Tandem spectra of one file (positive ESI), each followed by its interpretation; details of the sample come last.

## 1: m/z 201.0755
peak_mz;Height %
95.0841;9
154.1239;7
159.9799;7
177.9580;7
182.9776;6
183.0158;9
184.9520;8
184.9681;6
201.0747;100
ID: Likely inorganic or metal-containing ion. A better scan would help confirm this. It comes off at 88 s.

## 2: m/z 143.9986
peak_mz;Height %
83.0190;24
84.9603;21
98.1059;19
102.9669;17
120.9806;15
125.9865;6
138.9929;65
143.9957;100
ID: Likely inorganic or metal-containing ion. A better scan would help confirm this. It comes off at 89 s.

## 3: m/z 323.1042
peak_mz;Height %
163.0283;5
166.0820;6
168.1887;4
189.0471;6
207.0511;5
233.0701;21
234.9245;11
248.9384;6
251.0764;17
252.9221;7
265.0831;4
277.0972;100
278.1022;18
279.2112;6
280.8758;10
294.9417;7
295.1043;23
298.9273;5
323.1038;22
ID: Best ion formula, uncertain: C18H15N2O4+. A better scan would help confirm this. It comes off at 90 s.

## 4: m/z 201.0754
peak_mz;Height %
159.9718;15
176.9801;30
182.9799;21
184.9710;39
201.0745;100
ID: Likely inorganic or metal-containing ion. It comes off at 91 s.

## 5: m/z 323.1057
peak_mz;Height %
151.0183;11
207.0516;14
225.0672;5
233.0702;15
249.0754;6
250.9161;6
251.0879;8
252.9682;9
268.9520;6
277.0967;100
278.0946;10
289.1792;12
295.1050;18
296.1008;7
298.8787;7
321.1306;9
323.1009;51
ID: Best ion formula, uncertain: C18H15N2O4+. A better scan would help confirm this. It comes off at 91 s.

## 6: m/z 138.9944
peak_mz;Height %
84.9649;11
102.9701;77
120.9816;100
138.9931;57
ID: Likely inorganic or metal-containing ion. It comes off at 92 s.

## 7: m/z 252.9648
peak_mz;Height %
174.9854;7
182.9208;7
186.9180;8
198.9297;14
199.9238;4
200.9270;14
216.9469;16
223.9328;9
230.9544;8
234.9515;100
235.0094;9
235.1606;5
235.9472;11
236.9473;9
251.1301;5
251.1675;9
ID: Likely inorganic or metal-containing ion. It comes off at 92 s.

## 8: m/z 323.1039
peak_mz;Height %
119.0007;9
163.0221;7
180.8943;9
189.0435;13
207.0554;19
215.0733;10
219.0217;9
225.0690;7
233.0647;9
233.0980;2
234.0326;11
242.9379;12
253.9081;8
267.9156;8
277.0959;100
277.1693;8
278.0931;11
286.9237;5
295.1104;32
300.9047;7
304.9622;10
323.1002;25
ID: C18H15N2O4+; most likely C18H14N2O4 as [M+H]+. No structure assigned. A better scan would help confirm this. It comes off at 93 s.
Possible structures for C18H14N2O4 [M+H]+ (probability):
  CC(C(=O)O)N1C(=O)c2ccccc2N2C(=O)c3ccccc3C21 (in silico), p=12%
  something else, p=88%

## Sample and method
Sample origin: Homo sapiens
Instrument: maXis
Sample metadata: method: C18 reverse phase, ESI positive, maXis; extract: ethanol-water 1:1; material: facial skin swab; clinical group: healthy
Study: Shiseido skin samples
Repository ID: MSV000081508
